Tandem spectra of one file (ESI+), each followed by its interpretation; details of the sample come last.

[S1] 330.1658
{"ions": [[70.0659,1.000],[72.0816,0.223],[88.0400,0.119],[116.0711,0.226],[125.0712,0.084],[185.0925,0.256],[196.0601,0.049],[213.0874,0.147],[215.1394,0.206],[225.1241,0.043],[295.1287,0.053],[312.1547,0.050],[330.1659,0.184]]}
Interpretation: [M+H]+ of C14H23N3O6; a weak lead is Asp-Pro-Val, CC(C)C(NC(=O)C1CCCN1C(=O)C(N)CC(=O)O)C(=O)O or something close to it. Class: Carboxylic acids and derivatives. Estimated probability 0.67. Eluted at 0.8 min.
Chance of each structure for C14H23N3O6 [M+H]+: Asp-Pro-Val, CC(C)C(NC(=O)C1CCCN1C(=O)C(N)CC(=O)O)C(=O)O, p=0.67; something else, p=0.33
Peaks: m/z 70.0659 C4H8N+; m/z 72.0816 C4H10N+; m/z 88.0400 C3H6NO2+; m/z 116.0711 C5H10NO2+; m/z 125.0712 C6H9N2O+; m/z 185.0925 C8H13N2O3+; m/z 213.0874 C9H13N2O4+; m/z 215.1394 C10H19N2O3+; m/z 225.1241 C11H17N2O3+; m/z 330.1659 C14H24N3O6+ (precursor)

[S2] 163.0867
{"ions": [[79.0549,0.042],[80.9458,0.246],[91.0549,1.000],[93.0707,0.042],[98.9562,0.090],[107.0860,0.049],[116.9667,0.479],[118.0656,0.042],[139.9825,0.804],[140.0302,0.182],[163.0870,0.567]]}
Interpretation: Tentative composition C9H11N2O+. This spectrum alone may not be enough to confirm it. Much of the strong signal is not assigned to this ion. Eluted at 0.8 min.

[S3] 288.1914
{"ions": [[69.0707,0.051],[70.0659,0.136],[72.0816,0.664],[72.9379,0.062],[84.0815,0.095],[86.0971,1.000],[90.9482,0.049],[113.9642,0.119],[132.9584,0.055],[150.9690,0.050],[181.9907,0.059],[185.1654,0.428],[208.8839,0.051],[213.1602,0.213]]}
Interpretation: [M+H]+ of C13H25N3O4; a weak lead is Ile-Val-Gly, CCC(C)C(N)C(=O)NC(C(=O)NCC(=O)O)C(C)C or something close to it. Class: Polypeptides. Estimated probability 0.51. Eluted at 0.8 min.
Chance of each structure for C13H25N3O4 [M+H]+: Ile-Val-Gly, CCC(C)C(N)C(=O)NC(C(=O)NCC(=O)O)C(C)C, p=0.43; Val-Ile-Gly, CCC(C)C(NC(=O)C(N)C(C)C)C(=O)NCC(=O)O, p=0.04; something else, p=0.53
Peaks: m/z 69.0707 C5H9+; m/z 70.0659 C4H8N+; m/z 72.0816 C4H10N+; m/z 84.0815 C5H10N+; m/z 86.0971 C5H12N+; m/z 185.1654 C10H21N2O+; m/z 213.1602 C11H21N2O2+ (loss of C2H5NO2)

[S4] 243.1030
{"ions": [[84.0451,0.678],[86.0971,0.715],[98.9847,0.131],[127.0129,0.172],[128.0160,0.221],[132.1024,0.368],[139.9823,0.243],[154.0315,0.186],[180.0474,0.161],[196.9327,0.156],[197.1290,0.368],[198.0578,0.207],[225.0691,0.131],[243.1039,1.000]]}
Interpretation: Tentative composition C9H17NNaO5+. The selected precursor is its M+1 isotope peak. Eluted at 0.9 min.

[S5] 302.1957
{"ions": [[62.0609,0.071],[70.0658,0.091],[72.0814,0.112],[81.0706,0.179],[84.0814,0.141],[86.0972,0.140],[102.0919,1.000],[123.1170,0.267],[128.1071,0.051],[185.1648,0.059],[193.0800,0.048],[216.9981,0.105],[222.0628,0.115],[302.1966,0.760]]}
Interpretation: Tentatively CC1(C)CC(OC(=O)CCC(=O)O)CC(C)(C)N1CCO (C15H27NO5, [M+H]+). Estimated probability 0.61. Eluted at 1.2 min.
Chance of each structure for C15H27NO5 [M+H]+: CC1(C)CC(OC(=O)CCC(=O)O)CC(C)(C)N1CCO, p=0.61; CC1(C)CC(O)CC(C)(C)N1CCOC(=O)CCC(=O)O, p=0.05; CCON1C(C)(C)CC(OC(=O)CCC(=O)O)CC1(C)C, p=0.04; CC(O)N1C(C)(C)CC(OC(=O)CCC(=O)O)CC1(C)C, p=0.03; something else, p=0.27
Peaks: m/z 62.0609 C2H8NO+; m/z 70.0658 C4H8N+; m/z 72.0814 C4H10N+; m/z 81.0706 C6H9+; m/z 84.0814 C5H10N+; m/z 86.0972 C5H12N+; m/z 102.0919 C5H12NO+; m/z 123.1170 C9H15+; m/z 128.1071 C7H14NO+; m/z 302.1966 C15H28NO5+ (precursor)

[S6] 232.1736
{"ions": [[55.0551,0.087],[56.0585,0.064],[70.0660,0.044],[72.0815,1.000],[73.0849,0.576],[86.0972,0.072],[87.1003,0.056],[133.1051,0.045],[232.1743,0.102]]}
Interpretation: C11H23N2O3+; most likely C11H22N2O3 as [M+H]+. No structure assigned. Class: Carboxylic acids and derivatives. The selected precursor is its M+1 isotope peak. Estimated probability 0.93. Eluted at 2.0 min.

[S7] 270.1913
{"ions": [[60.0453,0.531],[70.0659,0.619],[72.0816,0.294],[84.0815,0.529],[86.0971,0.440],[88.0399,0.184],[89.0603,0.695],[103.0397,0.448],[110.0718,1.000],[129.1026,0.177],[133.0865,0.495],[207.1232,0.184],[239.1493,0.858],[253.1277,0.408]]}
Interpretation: Small ions: 110.0718 C5H8N3+, 86.0971 C5H12N+, 84.0815 C5H10N+, 72.0816 C4H10N+, 70.0659 C4H8N+, 60.0453 C2H6NO+. Formula: undetermined. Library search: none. Eluted at 2.0 min.

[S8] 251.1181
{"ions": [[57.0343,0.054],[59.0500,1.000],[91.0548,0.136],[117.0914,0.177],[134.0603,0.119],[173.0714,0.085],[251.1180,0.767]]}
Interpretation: C16H15N2O+; most likely C16H14N2O as [M+H]+. No structure assigned. Class: Azoles. Estimated probability 0.84. Eluted at 2.4 min.
Chance of each structure for C16H14N2O [M+H]+: 4-(2-benzyl-1H-imidazol-5-yl)phenol, Oc1ccc(-c2cnc(Cc3ccccc3)[nH]2)cc1, p=0.18; 3-(2-benzyl-1H-imidazol-5-yl)phenol, Oc1cccc(-c2cnc(Cc3ccccc3)[nH]2)c1, p=0.08; Oc1ccccc1-c1cnc(Cc2ccccc2)[nH]1 (in silico), p=0.04; something else, p=0.70
Peaks: m/z 57.0343 C3H5O+; m/z 59.0500 C3H7O+; m/z 91.0548 C7H7+; m/z 134.0603 C8H8NO+; m/z 173.0714 C10H9N2O+ (loss of C6H6); m/z 251.1180 C16H15N2O+ (precursor)

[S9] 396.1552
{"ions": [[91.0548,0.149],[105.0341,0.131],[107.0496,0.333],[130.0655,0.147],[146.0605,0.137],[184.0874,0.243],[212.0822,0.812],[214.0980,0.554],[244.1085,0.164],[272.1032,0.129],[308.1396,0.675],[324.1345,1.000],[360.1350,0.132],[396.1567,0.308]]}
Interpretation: Candidate ion formulas, none certain: C21H22N3O5+ (97% of fragment height). If right, neutral C21H21N3O5, [M+H]+. Assuming C21H22N3O5+: peaks explained: 360.1350 C21H18N3O3+, 324.1345 C18H18N3O3+, 308.1396 C18H18N3O2+, 272.1032 C14H14N3O3+, 244.1085 C13H14N3O2+, 214.0980 C12H12N3O+, 212.0822 C12H10N3O+, 184.0874 C11H10N3+, 146.0605 C9H8NO+, 130.0655 C9H8N+, 107.0496 C7H7O+, 105.0341 C7H5O+, 91.0548 C7H7+. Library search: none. Eluted at 2.4 min.

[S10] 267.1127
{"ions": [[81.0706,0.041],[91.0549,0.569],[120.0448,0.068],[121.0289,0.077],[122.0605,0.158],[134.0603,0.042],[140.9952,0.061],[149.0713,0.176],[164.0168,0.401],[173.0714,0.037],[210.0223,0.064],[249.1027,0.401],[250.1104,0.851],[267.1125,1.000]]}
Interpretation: Neutral losses: H2O to 249.1027. Small ions: 122.0605 C7H8NO+, 91.0549 C7H7+. Formula: undetermined. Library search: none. Eluted at 2.4 min.

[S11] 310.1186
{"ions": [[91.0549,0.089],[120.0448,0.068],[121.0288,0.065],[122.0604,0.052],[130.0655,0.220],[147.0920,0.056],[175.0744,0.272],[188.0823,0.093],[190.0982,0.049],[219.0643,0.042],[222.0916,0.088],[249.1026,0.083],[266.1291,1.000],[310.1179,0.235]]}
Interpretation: Tentative composition C17H16N3O3+. Estimated probability 0.55. Eluted at 2.4 min.
Peaks: m/z 91.0549 C7H7+; m/z 120.0448 C7H6NO+; m/z 121.0288 C7H5O2+; m/z 122.0604 C7H8NO+; m/z 130.0655 C9H8N+; m/z 147.0920 C9H11N2+; m/z 175.0744 C9H9N3O+•; m/z 188.0823 C10H10N3O+; m/z 190.0982 C10H12N3O+; m/z 222.0916 C15H12NO+ (loss of C2H4N2O2); m/z 249.1026 C16H13N2O+ (loss of CH3NO2); m/z 266.1291 C16H16N3O+ (loss of CO2); m/z 310.1179 C17H16N3O3+ (precursor)

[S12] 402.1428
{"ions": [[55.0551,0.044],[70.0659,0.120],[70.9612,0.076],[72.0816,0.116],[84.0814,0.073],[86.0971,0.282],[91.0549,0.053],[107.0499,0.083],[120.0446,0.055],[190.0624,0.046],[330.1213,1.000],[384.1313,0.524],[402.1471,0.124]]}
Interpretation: Small ions: 107.0499 C7H7O+, 91.0549 C7H7+, 86.0971 C5H12N+, 84.0814 C5H10N+, 72.0816 C4H10N+, 70.0659 C4H8N+. Formula: undetermined. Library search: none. Eluted at 2.4 min.

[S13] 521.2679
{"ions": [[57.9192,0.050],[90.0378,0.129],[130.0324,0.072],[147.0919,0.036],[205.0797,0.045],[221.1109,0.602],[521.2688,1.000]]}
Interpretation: Candidate ion formulas, none certain: C27H41N2O6S+ (91% of fragment height). Assuming C27H41N2O6S+: fragment formulas: 221.1109 C12H17N2S+, 205.0797 C11H13N2S+, 147.0919 C9H11N2+, 130.0324 C5H8NOS+, 90.0378 C3H8NS+. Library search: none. Eluted at 2.5 min.

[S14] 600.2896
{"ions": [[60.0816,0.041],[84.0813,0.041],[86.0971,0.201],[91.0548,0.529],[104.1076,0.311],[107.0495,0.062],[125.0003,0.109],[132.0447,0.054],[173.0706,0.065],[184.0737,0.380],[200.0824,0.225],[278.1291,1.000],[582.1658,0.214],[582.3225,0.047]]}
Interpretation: Small ions: 104.1076 C5H14NO+, 91.0548 C7H7+, 86.0971 C5H12N+. Formula: undetermined. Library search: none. Eluted at 2.6 min.

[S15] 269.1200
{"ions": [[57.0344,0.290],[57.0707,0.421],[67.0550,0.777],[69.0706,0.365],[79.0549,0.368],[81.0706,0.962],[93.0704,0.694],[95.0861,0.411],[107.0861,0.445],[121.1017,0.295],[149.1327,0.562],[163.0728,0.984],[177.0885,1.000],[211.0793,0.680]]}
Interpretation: Small ions: 149.1327 C11H17+, 121.1017 C9H13+, 107.0861 C8H11+, 95.0861 C7H11+, 93.0704 C7H9+, 81.0706 C6H9+, 79.0549 C6H7+, 69.0706 C5H9+, 67.0550 C5H7+, 57.0707 C4H9+, 57.0344 C3H5O+. Formula: undetermined. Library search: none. Eluted at 2.6 min.

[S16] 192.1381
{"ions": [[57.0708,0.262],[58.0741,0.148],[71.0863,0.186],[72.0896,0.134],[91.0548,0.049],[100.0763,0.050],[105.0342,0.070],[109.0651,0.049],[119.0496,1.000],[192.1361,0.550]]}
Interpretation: Candidate ion formulas, none certain: C12H18NO+ (74% of fragment height). If right, neutral C12H17NO, [M+H]+. Assuming C12H18NO+: peaks explained: 119.0496 C8H7O+, 109.0651 C7H9O+, 105.0342 C7H5O+, 100.0763 C5H10NO+, 91.0548 C7H7+, 71.0863 C5H11+, 57.0708 C4H9+. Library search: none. Eluted at 2.7 min.

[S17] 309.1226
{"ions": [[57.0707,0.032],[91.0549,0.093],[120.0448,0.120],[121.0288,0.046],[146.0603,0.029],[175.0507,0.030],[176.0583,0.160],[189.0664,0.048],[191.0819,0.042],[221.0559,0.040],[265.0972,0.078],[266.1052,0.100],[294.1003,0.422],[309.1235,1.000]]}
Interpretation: Tentative composition C18H17N2O3+. Estimated probability 0.54. Eluted at 2.8 min.
Peaks: m/z 57.0707 C4H9+; m/z 91.0549 C7H7+; m/z 120.0448 C7H6NO+; m/z 121.0288 C7H5O2+; m/z 146.0603 C9H8NO+; m/z 175.0507 C9H7N2O2+; m/z 176.0583 C9H8N2O2+•; m/z 189.0664 C10H9N2O2+; m/z 191.0819 C10H11N2O2+; m/z 265.0972 C16H13N2O2+ (loss of C2H4O); m/z 266.1052 C16H14N2O2+•; m/z 294.1003 C17H14N2O3+•; m/z 309.1235 C18H17N2O3+ (precursor)

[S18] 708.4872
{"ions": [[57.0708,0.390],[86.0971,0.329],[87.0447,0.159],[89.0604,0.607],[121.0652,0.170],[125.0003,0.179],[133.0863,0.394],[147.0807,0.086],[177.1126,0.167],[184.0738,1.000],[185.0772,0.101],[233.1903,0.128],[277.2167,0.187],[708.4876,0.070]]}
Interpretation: Small ions: 121.0652 C8H9O+, 89.0604 C4H9O2+, 87.0447 C4H7O2+, 86.0971 C5H12N+, 57.0708 C4H9+. Formula: undetermined. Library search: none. Eluted at 3.0 min.

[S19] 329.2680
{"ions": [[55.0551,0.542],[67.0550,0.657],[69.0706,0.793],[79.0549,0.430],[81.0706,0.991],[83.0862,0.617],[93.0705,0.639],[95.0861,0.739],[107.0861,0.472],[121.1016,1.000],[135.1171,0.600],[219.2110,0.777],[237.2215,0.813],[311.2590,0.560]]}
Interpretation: A weak lead: MG 16:1, C19H36O4, [M+H]+. Estimated probability 0.52. Eluted at 3.2 min.
Peaks: m/z 55.0551 C4H7+; m/z 67.0550 C5H7+; m/z 69.0706 C5H9+; m/z 79.0549 C6H7+; m/z 81.0706 C6H9+; m/z 83.0862 C6H11+; m/z 93.0705 C7H9+; m/z 95.0861 C7H11+; m/z 107.0861 C8H11+; m/z 121.1016 C9H13+; m/z 135.1171 C10H15+; m/z 219.2110 C16H27+; m/z 237.2215 C16H29O+ (loss of C3H8O3); m/z 311.2590 C19H35O3+ (loss of H2O)

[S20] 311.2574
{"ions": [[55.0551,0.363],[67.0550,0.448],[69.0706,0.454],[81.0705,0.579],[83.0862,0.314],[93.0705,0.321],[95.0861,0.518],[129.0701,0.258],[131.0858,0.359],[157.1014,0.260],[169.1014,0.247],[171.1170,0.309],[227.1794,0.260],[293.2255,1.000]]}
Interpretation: Composition C19H35O3+; not identified further. Class: Glycerolipids. Estimated probability 1.00. Eluted at 3.2 min.
Peaks: m/z 55.0551 C4H7+; m/z 67.0550 C5H7+; m/z 69.0706 C5H9+; m/z 81.0705 C6H9+; m/z 83.0862 C6H11+; m/z 93.0705 C7H9+; m/z 95.0861 C7H11+; m/z 129.0701 C10H9+; m/z 131.0858 C10H11+; m/z 157.1014 C12H13+; m/z 171.1170 C13H15+

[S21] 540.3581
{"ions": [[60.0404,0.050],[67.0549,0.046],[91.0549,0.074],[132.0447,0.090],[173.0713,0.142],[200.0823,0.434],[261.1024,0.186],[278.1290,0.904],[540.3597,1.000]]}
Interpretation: Small ions: 91.0549 C7H7+, 67.0549 C5H7+. Candidate ion formulas, none certain: C35H46N3O2+ (93% of fragment height). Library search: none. Eluted at 3.4 min.

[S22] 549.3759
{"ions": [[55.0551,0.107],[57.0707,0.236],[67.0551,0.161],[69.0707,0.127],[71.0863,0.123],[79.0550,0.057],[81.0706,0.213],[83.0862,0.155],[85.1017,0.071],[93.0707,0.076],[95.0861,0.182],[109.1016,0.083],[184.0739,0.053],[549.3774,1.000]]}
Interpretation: Small ions: 109.1016 C8H13+, 95.0861 C7H11+, 93.0707 C7H9+, 85.1017 C6H13+, 83.0862 C6H11+, 81.0706 C6H9+, 79.0550 C6H7+, 71.0863 C5H11+, 69.0707 C5H9+, 67.0551 C5H7+, 57.0707 C4H9+, 55.0551 C4H7+. Candidate ion formulas, none certain: C32H53O7+ (96% of fragment height); C36H53O2S+ (92% of fragment height). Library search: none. Eluted at 3.4 min.

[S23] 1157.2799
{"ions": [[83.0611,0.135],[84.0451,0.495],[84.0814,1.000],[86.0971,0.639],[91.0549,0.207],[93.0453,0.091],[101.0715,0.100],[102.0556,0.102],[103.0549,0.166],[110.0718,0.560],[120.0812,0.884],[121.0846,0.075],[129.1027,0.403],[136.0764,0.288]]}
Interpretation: Small ions: 136.0764 C8H10NO+, 120.0812 C8H10N+, 110.0718 C5H8N3+, 103.0549 C8H7+, 102.0556 C4H8NO2+, 101.0715 C4H9N2O+, 93.0453 C5H5N2+, 91.0549 C7H7+, 86.0971 C5H12N+, 84.0814 C5H10N+, 84.0451 C4H6NO+, 83.0611 C4H7N2+. Formula: undetermined. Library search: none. Eluted at 6.0 min.

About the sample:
Organism or sample type: Mus musculus
Mass spectrometer: Q Exactive Plus
Treatment: influenza A virus infection
Extract: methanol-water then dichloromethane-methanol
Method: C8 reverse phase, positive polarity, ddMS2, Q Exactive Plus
Material: lung tissue
Health: influenza
Latitude and longitude as deposited: 35.19 N, 97.44 W
Dataset: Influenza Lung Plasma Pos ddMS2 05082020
